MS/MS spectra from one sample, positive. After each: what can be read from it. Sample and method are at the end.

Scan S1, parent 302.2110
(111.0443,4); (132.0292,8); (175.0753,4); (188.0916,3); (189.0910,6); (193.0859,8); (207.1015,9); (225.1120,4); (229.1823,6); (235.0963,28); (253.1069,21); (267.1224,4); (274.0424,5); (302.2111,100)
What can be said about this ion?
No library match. No confident formula. Small ions: 111.0443 C6H7O2+. RT 259 s.

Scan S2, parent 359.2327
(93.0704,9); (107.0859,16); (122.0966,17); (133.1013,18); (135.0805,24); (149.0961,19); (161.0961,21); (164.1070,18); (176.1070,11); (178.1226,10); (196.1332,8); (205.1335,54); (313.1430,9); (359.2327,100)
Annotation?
Ion formula C21H31N2O3+; adduct and structure open. This scan alone may not settle the call. Estimated probability 0.91. RT 265 s.
Assigned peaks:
- m/z 359.2327 C21H31N2O3+ precursor
- m/z 205.1335 C12H17N2O+
- m/z 196.1332 C11H18NO2+
- m/z 178.1226 C11H16NO+
- m/z 176.1070 C11H14NO+
- m/z 164.1070 C10H14NO+
- m/z 161.0961 C11H13O+
- m/z 149.0961 C10H13O+
- m/z 135.0805 C9H11O+
- m/z 133.1013 C10H13+
- m/z 122.0966 C8H12N+
- m/z 107.0859 C8H11+
- m/z 93.0704 C7H9+

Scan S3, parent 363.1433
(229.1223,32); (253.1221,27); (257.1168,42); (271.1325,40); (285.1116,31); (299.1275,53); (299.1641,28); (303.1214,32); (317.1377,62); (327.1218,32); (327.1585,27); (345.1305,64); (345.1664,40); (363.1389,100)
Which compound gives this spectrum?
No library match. No confident formula. Mass differences fit CH2O2 + H2O to 299.1275. RT 269 s.

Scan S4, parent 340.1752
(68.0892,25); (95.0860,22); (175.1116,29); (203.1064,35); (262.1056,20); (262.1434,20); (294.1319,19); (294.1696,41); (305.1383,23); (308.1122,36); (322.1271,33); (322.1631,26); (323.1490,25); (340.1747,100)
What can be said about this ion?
Ion formula C17H26NO6+; adduct and structure open. Estimated probability 1.00. RT 271 s.
Assigned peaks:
- m/z 340.1747 C17H26NO6+ precursor
- m/z 323.1490 C17H23O6+
- m/z 305.1383 C17H21O5+
- m/z 203.1064 C13H15O2+
- m/z 175.1116 C12H15O+
- m/z 95.0860 C7H11+

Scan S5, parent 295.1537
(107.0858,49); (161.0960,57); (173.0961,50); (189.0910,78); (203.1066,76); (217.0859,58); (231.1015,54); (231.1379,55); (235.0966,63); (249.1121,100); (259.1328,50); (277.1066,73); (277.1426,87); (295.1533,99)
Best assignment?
Ion C16H23O5+, likely [M+H]+ of C16H22O5; structure open. Estimated probability 0.84. RT 271 s.
Assigned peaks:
- m/z 295.1533 C16H23O5+ precursor
- m/z 259.1328 C16H19O3+
- m/z 249.1121 C14H17O4+
- m/z 235.0966 C13H15O4+
- m/z 231.1379 C15H19O2+
- m/z 231.1015 C14H15O3+
- m/z 217.0859 C13H13O3+
- m/z 203.1066 C13H15O2+
- m/z 189.0910 C12H13O2+
- m/z 173.0961 C12H13O+
- m/z 161.0960 C11H13O+
- m/z 107.0858 C8H11+
Structure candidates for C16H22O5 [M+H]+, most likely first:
- 0.10 C=C1C(=O)OC2OC3(C)CCC4C(C)CCC1(C)C24OO3
- 0.03 CC1=C(C=O)OC2OC3(C)CCC4C(C)CCC1C24OO3
- 0.87 not listed

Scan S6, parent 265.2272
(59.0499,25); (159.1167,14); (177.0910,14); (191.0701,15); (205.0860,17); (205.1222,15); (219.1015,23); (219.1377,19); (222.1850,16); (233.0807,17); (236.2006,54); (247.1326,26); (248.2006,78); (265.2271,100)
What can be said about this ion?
Best ion formula, uncertain: C16H29N2O+. RT 288 s.

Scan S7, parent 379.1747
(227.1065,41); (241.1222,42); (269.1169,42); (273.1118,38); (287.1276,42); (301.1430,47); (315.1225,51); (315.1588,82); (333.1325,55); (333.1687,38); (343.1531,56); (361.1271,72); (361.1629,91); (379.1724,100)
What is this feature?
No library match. No confident formula. Mass differences fit CH2O2 + H2O to 315.1588. RT 295 s.

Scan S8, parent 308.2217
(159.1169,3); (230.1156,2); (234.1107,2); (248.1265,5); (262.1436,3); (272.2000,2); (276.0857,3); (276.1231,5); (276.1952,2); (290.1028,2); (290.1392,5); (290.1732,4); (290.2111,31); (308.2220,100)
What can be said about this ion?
Ion formula C18H30NO3+; adduct and structure open. RT 323 s.

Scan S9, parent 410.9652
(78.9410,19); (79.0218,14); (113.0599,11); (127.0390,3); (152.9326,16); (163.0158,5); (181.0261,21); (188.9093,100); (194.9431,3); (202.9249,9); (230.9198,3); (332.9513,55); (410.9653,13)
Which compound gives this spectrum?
Reads as inorganic or metal-containing ion. Estimated probability 0.80. RT 341 s.

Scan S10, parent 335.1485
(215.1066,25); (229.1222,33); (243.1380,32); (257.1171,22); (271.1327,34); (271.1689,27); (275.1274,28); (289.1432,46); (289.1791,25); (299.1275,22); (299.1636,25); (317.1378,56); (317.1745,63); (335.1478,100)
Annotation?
Ion C18H23O6+, likely [M+H]+ of C18H22O6; structure open. Estimated probability 0.72. RT 363 s.
Assigned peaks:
- m/z 335.1478 C18H23O6+ precursor
- m/z 289.1432 C17H21O4+
- m/z 271.1327 C17H19O3+
- m/z 257.1171 C16H17O3+
- m/z 243.1380 C16H19O2+
- m/z 229.1222 C15H17O2+
- m/z 215.1066 C14H15O2+

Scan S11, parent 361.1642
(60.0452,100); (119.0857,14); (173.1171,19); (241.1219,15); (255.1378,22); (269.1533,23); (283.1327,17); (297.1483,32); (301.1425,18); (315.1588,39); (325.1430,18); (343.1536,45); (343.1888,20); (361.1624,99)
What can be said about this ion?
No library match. No confident formula. Mass differences fit CH2O2 to 315.1588, CH2O2 + H2O to 297.1483. Small ions: 173.1171 C9H17O3+, 119.0857 C9H11+. RT 366 s.

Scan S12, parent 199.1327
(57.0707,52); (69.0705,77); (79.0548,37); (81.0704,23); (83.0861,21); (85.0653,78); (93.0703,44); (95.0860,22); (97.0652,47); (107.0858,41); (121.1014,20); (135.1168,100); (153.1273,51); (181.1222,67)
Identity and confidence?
Ion C11H19O3+, likely [M+H]+ of C11H18O3; structure open. Estimated probability 0.82. RT 374 s.
Assigned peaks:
- m/z 181.1222 C11H17O2+
- m/z 153.1273 C10H17O+
- m/z 135.1168 C10H15+
- m/z 121.1014 C9H13+
- m/z 107.0858 C8H11+
- m/z 97.0652 C6H9O+
- m/z 95.0860 C7H11+
- m/z 93.0703 C7H9+
- m/z 85.0653 C5H9O+
- m/z 83.0861 C6H11+
- m/z 81.0704 C6H9+
- m/z 79.0548 C6H7+
- m/z 69.0705 C5H9+
- m/z 57.0707 C4H9+

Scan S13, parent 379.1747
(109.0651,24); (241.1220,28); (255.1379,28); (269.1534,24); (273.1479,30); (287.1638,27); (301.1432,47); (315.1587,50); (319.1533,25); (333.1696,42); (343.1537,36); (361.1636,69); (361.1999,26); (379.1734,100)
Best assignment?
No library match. No confident formula. Mass differences fit 2 H2O to 343.1537, CH2O2 to 333.1696, CH2O2 + H2O to 315.1587. Small ions: 109.0651 C7H9O+. RT 375 s.

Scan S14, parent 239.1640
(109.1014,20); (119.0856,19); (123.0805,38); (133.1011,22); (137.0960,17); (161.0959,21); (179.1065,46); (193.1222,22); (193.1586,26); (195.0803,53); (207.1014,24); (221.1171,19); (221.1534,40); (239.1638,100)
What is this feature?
Ion formula C14H23O3+; adduct and structure open. Estimated probability 1.00. RT 382 s.
Assigned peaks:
- m/z 239.1638 C14H23O3+ precursor
- m/z 221.1534 C14H21O2+
- m/z 193.1586 C13H21O+
- m/z 193.1222 C12H17O2+
- m/z 179.1065 C11H15O2+
- m/z 161.0959 C11H13O+
- m/z 137.0960 C9H13O+
- m/z 133.1011 C10H13+
- m/z 123.0805 C8H11O+
- m/z 119.0856 C9H11+
- m/z 109.1014 C8H13+

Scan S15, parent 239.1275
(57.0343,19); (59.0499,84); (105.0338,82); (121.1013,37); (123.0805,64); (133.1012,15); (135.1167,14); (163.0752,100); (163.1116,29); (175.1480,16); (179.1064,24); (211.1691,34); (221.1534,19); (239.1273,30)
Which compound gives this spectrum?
Ion C13H19O4+, likely [M+H]+ of C13H18O4; structure open. Class: Benzene and substituted derivatives. Estimated probability 0.89. RT 406 s.
Assigned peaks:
- m/z 239.1273 C13H19O4+ precursor
- m/z 179.1064 C11H15O2+
- m/z 163.1116 C11H15O+
- m/z 163.0752 C10H11O2+
- m/z 135.1167 C10H15+
- m/z 133.1012 C10H13+
- m/z 123.0805 C8H11O+
- m/z 121.1013 C9H13+
- m/z 105.0338 C7H5O+
- m/z 59.0499 C3H7O+
- m/z 57.0343 C3H5O+

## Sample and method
Source given for the study: environmental samples
Acquired on: QExactive+
Treatment: DOM plus high algal extract (45 ug)
Material: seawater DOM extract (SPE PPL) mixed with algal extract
Data set: DOM LCMS Interlab Ring Trial - Lab 9
MassIVE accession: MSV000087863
